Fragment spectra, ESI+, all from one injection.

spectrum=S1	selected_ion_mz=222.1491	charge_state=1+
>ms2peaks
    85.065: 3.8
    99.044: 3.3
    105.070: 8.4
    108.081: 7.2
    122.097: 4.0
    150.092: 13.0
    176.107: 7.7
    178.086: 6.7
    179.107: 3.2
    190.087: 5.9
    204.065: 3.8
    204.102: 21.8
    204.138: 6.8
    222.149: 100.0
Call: Tentative composition C13H20NO2+. Observed at 2.6 min.
Assigned peaks: 222.149: C13H20NO2+ precursor | 204.138: C13H18NO+ | 179.107: C11H15O2+ | 178.086: C10H12NO2+ | 176.107: C11H14NO+ | 150.092: C9H12NO+ | 122.097: C8H12N+ | 108.081: C7H10N+ | 105.070: C8H9+ | 99.044: C5H7O2+ | 85.065: C5H9O+

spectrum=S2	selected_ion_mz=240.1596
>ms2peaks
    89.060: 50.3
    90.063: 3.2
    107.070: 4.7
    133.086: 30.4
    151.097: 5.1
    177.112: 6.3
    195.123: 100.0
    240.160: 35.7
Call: Tentative composition C13H22NO3+. This spectrum alone may not be enough to confirm it. Observed at 1.8 min.

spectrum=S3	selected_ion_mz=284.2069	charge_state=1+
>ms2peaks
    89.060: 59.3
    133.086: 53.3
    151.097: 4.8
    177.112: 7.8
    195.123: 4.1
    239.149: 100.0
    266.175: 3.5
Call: Tentatively 3,6,9,12,15-Pentaoxaheptadecan-1-ol, CCOCCOCCOCCOCCOCCO (C12H26O6, [M+NH4]+). Observed at 2.4 min.
Assigned peaks: 239.149: C10H23O6+ | 195.123: C8H19O5+ | 151.097: C6H15O4+ | 133.086: C6H13O3+ | 89.060: C4H9O2+
Candidates for C12H26O6 [M+NH4]+, with the chance of each: 55% 3,6,9,12,15-Pentaoxaheptadecan-1-ol, CCOCCOCCOCCOCCOCCO | 45% none of these

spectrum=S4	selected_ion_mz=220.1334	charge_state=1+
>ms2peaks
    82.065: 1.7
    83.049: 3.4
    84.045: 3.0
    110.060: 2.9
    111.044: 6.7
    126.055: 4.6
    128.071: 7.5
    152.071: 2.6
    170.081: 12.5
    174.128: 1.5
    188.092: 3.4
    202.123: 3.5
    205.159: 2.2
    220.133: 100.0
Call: The ion is C13H18NO2+. Possibly formed in the source. Observed at 1.8 min.
Assigned peaks: 220.133: C13H18NO2+ precursor | 202.123: C13H16NO+ | 174.128: C12H16N+ | 152.071: C8H10NO2+ | 128.071: C6H10NO2+ | 126.055: C6H8NO2+ | 111.044: C6H7O2+ | 110.060: C6H8NO+ | 84.045: C4H6NO+ | 83.049: C5H7O+ | 82.065: C5H8N+

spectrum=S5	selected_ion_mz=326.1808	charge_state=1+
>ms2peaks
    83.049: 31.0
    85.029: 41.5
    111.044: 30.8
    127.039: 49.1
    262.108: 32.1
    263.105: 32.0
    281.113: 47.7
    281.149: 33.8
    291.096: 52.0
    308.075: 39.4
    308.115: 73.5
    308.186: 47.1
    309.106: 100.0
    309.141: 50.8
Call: Fragments with one fitting formula: 111.044 C6H7O2+, 85.029 C4H5O2+, 83.049 C5H7O+. Observed at 1.5 min.

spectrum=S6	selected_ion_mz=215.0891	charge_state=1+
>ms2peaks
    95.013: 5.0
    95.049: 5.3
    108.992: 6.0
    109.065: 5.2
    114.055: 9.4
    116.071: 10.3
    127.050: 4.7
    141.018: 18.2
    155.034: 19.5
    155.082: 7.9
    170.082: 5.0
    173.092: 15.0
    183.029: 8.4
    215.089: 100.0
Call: Fragments with one fitting formula: 173.092 C7H13N2O3+, 170.082 C8H12NO3+, 155.082 C7H11N2O2+, 155.034 C7H7O4+, 141.018 C6H5O4+. Observed at 1.2 min.

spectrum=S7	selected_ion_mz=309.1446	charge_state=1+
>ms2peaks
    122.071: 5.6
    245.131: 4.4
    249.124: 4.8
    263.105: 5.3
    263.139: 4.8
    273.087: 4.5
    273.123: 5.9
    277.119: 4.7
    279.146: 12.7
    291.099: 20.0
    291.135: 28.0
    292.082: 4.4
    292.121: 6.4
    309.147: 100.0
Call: Mass differences fit H2O to 291.135, 2 H2O to 273.123, CH2O2 to 263.139, C2H4O2 to 249.124. Fragments with one fitting formula: 122.071 C6H8N3+. Observed at 2.1 min.

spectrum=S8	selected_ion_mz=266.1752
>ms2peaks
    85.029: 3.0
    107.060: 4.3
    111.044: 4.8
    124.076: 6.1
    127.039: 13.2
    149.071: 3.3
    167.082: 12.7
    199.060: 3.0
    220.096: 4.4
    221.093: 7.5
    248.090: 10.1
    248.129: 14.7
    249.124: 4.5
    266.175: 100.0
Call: Tentative composition C15H24NO3+. Observed at 2.3 min.

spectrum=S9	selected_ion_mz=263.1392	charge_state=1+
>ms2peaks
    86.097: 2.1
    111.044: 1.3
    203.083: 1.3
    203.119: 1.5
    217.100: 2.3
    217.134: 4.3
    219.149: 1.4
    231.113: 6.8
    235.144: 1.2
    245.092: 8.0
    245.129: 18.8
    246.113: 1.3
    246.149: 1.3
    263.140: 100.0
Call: Tentative composition C14H19N2O3+. Observed at 2.5 min.
Assigned peaks: 263.140: C14H19N2O3+ precursor | 246.113: C14H16NO3+ | 245.129: C14H17N2O2+ | 235.144: C13H19N2O2+ | 231.113: C13H15N2O2+ | 219.149: C13H19N2O+ | 217.134: C13H17N2O+ | 111.044: C6H7O2+ | 86.097: C5H12N+

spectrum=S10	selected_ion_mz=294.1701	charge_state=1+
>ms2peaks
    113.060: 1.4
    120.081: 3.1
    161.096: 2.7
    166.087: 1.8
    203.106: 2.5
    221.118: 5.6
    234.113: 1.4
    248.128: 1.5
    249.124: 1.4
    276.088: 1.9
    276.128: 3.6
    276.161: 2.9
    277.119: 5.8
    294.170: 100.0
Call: Tentative composition C16H24NO4+. Observed at 2.3 min.
Assigned peaks: 294.170: C16H24NO4+ precursor | 276.161: C16H22NO3+ | 248.128: C14H18NO3+ | 234.113: C13H16NO3+ | 221.118: C13H17O3+ | 203.106: C13H15O2+ | 166.087: C9H12NO2+ | 161.096: C11H13O+ | 120.081: C8H10N+ | 113.060: C6H9O2+

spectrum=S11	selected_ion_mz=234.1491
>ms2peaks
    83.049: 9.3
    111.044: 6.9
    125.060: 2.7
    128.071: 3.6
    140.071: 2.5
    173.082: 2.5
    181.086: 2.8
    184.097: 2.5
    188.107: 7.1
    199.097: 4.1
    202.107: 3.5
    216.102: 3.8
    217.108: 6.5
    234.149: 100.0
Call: The ion is C14H20NO2+. A better scan would help confirm this. Observed at 2.0 min.
Assigned peaks: 234.149: C14H20NO2+ precursor | 188.107: C12H14NO+ | 140.071: C7H10NO2+ | 128.071: C6H10NO2+ | 125.060: C7H9O2+ | 111.044: C6H7O2+ | 83.049: C5H7O+

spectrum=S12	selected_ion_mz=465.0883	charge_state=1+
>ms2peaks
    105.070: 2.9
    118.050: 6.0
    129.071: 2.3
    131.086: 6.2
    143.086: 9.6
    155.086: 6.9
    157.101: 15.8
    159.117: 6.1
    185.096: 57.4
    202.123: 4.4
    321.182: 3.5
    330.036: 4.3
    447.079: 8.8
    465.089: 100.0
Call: Mass differences fit H2O to 447.079. Fragments with one fitting formula: 159.117 C12H15+, 157.101 C12H13+, 155.086 C12H11+, 143.086 C11H11+, 131.086 C10H11+, 118.050 C4H8NO3+. Observed at 2.4 min.

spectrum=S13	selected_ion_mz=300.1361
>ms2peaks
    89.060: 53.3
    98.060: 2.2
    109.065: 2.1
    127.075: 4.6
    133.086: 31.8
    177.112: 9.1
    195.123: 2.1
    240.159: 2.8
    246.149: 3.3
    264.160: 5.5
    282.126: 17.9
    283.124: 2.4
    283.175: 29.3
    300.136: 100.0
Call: Mass differences fit H2O to 282.126, HCl to 264.160. Fragments with one fitting formula: 133.086 C6H13O3+, 127.075 C7H11O2+, 89.060 C4H9O2+. Observed at 1.9 min.

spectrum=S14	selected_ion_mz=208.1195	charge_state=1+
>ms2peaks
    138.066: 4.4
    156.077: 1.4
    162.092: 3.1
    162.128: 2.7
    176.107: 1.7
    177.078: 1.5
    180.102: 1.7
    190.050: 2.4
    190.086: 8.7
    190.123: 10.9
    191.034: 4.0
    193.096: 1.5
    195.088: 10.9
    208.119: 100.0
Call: Tentative composition C9H14N5O+. This spectrum alone may not be enough to confirm it. Observed at 2.6 min.

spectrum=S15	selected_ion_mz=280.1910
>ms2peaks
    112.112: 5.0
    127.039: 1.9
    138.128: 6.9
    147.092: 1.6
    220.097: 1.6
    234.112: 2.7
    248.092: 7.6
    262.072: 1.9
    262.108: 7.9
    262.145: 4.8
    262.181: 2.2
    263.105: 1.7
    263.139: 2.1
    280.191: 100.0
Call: Tentative composition C16H26NO3+. This spectrum alone may not be enough to confirm it. Observed at 2.7 min.

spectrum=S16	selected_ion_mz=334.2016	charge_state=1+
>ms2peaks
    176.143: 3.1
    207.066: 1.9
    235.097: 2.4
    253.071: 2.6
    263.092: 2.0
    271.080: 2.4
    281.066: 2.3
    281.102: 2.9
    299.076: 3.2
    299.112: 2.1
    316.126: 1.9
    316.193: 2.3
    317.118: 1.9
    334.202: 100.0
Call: Tentative composition C19H28NO4+. Observed at 2.0 min.
Assigned peaks: 334.202: C19H28NO4+ precursor | 235.097: C13H15O4+ | 207.066: C11H11O4+ | 176.143: C12H18N+

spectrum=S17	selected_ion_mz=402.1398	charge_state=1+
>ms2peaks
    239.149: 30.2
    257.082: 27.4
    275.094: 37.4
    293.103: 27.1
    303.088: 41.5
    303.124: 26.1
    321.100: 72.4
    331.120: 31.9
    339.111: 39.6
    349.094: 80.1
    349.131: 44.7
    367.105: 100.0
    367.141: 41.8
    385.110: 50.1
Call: The ion is C17H24NO10+. A better scan would help confirm this. Observed at 2.4 min.

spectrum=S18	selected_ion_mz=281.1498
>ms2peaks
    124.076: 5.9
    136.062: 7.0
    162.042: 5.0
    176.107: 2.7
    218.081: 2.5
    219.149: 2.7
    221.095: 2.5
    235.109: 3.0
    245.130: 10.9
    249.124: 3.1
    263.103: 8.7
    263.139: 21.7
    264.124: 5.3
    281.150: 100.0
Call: Tentative composition C14H21N2O4+. Observed at 2.4 min.
Assigned peaks: 281.150: C14H21N2O4+ precursor | 264.124: C14H18NO4+ | 263.139: C14H19N2O3+ | 249.124: C13H17N2O3+ | 245.130: C14H17N2O2+ | 219.149: C13H19N2O+ | 218.081: C12H12NO3+ | 176.107: C11H14NO+ | 124.076: C7H10NO+

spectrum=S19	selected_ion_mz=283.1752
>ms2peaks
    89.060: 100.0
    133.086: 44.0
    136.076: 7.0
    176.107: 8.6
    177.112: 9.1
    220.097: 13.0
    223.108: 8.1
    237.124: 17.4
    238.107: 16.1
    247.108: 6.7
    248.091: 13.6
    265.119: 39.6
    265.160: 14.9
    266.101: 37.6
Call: Fragments with one fitting formula: 136.076 C8H10NO+, 133.086 C6H13O3+, 89.060 C4H9O2+. Observed at 2.1 min.

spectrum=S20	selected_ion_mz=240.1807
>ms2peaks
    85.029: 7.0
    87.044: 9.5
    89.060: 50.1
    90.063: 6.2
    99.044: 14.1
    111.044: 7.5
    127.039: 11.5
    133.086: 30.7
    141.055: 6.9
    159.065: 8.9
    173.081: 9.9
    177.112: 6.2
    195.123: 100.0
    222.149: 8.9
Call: Likely formula C10H22O5 ([M+NH4]+, ion C10H26NO5+). Observed at 1.3 min.
Assigned peaks: 195.123: C8H19O5+ | 177.112: C8H17O4+ | 111.044: C6H7O2+ | 99.044: C5H7O2+ | 89.060: C4H9O2+ | 87.044: C4H7O2+ | 85.029: C4H5O2+
Candidates for C10H22O5 [M+NH4]+, with the chance of each: 43% 3,6,9,12-Tetraoxatetradecan-1-ol, CCOCCOCCOCCOCCO | 57% none of these

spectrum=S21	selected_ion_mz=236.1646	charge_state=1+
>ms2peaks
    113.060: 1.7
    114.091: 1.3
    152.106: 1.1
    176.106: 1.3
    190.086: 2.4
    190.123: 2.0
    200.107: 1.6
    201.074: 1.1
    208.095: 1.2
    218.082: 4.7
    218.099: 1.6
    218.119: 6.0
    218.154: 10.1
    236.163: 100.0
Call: Mass differences fit H2O to 218.154, C2H6O to 190.123. Fragments with one fitting formula: 114.091 C6H12NO+, 113.060 C6H9O2+. Observed at 2.0 min.

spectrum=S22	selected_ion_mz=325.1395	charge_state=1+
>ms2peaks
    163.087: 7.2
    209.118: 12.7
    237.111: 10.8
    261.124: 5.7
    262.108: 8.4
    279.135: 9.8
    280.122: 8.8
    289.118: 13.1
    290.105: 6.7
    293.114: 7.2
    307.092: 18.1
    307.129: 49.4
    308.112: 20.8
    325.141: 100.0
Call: Likely formula C15H20N2O6 ([M+H]+, ion C15H21N2O6+). Observed at 1.8 min.
Assigned peaks: 325.141: C15H21N2O6+ precursor | 307.129: C15H19N2O5+ | 293.114: C14H17N2O5+ | 289.118: C15H17N2O4+ | 279.135: C14H19N2O4+ | 262.108: C14H16NO4+ | 261.124: C14H17N2O3+ | 209.118: C12H17O3+ | 163.087: C9H11N2O+

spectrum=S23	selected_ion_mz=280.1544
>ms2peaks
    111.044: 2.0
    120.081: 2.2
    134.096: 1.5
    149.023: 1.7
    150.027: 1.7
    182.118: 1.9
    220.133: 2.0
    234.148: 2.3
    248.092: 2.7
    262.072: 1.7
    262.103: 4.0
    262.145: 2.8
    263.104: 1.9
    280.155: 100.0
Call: Tentative composition C15H22NO4+. Observed at 1.6 min.
Assigned peaks: 280.155: C15H22NO4+ precursor | 262.145: C15H20NO3+ | 220.133: C13H18NO2+ | 182.118: C10H16NO2+ | 149.023: C8H5O3+ | 134.096: C9H12N+ | 120.081: C8H10N+ | 111.044: C6H7O2+

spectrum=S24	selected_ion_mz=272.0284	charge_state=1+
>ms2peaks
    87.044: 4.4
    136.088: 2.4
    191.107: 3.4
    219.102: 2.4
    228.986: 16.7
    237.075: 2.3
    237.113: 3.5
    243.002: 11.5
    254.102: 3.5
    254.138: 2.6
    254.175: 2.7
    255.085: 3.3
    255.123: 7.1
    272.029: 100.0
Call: Not annotated. Observed at 2.2 min.

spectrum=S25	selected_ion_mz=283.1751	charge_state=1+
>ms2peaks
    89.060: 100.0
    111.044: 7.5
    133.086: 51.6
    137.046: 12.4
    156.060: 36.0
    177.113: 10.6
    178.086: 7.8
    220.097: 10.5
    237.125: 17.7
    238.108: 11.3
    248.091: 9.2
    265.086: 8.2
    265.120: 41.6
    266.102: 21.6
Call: Fragments with one fitting formula: 137.046 C5H5N4O+, 133.086 C6H13O3+, 89.060 C4H9O2+. Observed at 1.5 min.

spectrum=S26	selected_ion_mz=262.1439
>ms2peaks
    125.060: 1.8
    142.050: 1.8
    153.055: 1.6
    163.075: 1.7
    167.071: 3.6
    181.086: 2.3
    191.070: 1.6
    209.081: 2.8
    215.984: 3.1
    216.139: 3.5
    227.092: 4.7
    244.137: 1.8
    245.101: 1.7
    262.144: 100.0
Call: The ion is C15H20NO3+. Observed at 1.9 min.
Assigned peaks: 262.144: C15H20NO3+ precursor | 216.139: C14H18NO+ | 191.070: C11H11O3+ | 181.086: C10H13O3+ | 167.071: C9H11O3+ | 163.075: C10H11O2+ | 153.055: C8H9O3+ | 142.050: C6H8NO3+ | 125.060: C7H9O2+
Candidates for C15H19NO3 [M+H]+, with the chance of each: 10% O=C1C=C2C(CCN3C(=O)CC4CCCCC243)CO1 | 90% none of these

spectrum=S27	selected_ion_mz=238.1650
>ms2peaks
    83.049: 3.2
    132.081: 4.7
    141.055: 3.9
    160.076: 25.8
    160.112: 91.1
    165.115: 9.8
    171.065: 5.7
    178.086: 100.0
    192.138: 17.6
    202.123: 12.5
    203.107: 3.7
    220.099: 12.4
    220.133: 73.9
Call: Tentative composition C10H24NO5+. This ion alone may not settle the call. Observed at 1.3 min.

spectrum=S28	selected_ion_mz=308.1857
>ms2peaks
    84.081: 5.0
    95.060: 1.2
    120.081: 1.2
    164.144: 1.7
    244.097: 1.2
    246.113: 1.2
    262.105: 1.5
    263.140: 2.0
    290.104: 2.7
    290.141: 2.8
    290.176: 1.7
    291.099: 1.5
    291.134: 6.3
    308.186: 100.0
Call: Tentative composition C17H26NO4+. A better scan would help confirm this. Observed at 2.3 min.

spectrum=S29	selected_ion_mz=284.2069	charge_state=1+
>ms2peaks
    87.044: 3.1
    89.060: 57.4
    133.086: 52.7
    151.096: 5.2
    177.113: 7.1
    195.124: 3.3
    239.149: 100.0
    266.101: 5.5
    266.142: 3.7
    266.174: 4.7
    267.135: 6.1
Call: Tentatively 3,6,9,12,15-Pentaoxaheptadecan-1-ol, CCOCCOCCOCCOCCOCCO (C12H26O6, [M+NH4]+). Observed at 1.9 min.
Assigned peaks: 239.149: C10H23O6+ | 151.096: C6H15O4+ | 133.086: C6H13O3+ | 89.060: C4H9O2+
Candidates for C12H26O6 [M+NH4]+, with the chance of each: 52% 3,6,9,12,15-Pentaoxaheptadecan-1-ol, CCOCCOCCOCCOCCOCCO | 48% none of these

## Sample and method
Source given for the study: Ocean Environmental Samples
Mass spectrometer: Q Exactive
Study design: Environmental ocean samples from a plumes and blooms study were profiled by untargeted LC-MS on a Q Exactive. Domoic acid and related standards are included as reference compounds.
Method: Q Exactive LC-MS
Data set: 220420 PlumesBlooms EnvMetabOrbi
MassIVE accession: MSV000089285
